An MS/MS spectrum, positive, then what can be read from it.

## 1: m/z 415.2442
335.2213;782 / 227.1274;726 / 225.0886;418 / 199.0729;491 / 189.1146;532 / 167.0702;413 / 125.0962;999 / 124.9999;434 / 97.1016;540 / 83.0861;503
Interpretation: Tentatively bis(2-butoxyethyl) 2-(3-hydroxybutoxy)ethyl phosphate, CCCCOCCOP(=O)(OCCOCCCC)OCCOCCC(C)O (C18H39O8P, [M+H]+). Class: Organic phosphoric acids and derivatives. This scan alone may not settle the call. (p = 0.52). Eluted at 4.4 min.
Structure candidates for C18H39O8P [M+H]+, most likely first: 52% bis(2-butoxyethyl) 2-(3-hydroxybutoxy)ethyl phosphate, CCCCOCCOP(=O)(OCCOCCCC)OCCOCCC(C)O; 9% bis(2-butoxyethyl) 2-(4-hydroxybutoxy)ethyl phosphate, CCCCOCCOP(=O)(OCCOCCCC)OCCOCCCCO; 4% bis(2-butoxyethyl) 2-(1-hydroxybutoxy)ethyl phosphate, CCCCOCCOP(=O)(OCCOCCCC)OCCOC(O)CCC; 4% bis(2-butoxyethyl) 2-(2-hydroxybutoxy)ethyl phosphate, CCCCOCCOP(=O)(OCCOCCCC)OCCOCC(O)CC (in silico); 31% not listed
Annotated peaks: 227.1274 C12H19O4+; 225.0886 C8H18O5P+; 199.0729 C6H16O5P+; 167.0702 C9H11O3+; 124.9999 C2H6O4P+; 97.1016 C7H13+; 83.0861 C6H11+

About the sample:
Species: Homo sapiens
Mass spectrometer: Q Exactive
Study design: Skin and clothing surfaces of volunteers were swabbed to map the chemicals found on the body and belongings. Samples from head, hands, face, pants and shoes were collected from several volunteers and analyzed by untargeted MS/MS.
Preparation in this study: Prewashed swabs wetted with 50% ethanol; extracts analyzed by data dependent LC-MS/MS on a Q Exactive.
Extract: 50% ethanol swab
Material: skin and surface swab
Dataset: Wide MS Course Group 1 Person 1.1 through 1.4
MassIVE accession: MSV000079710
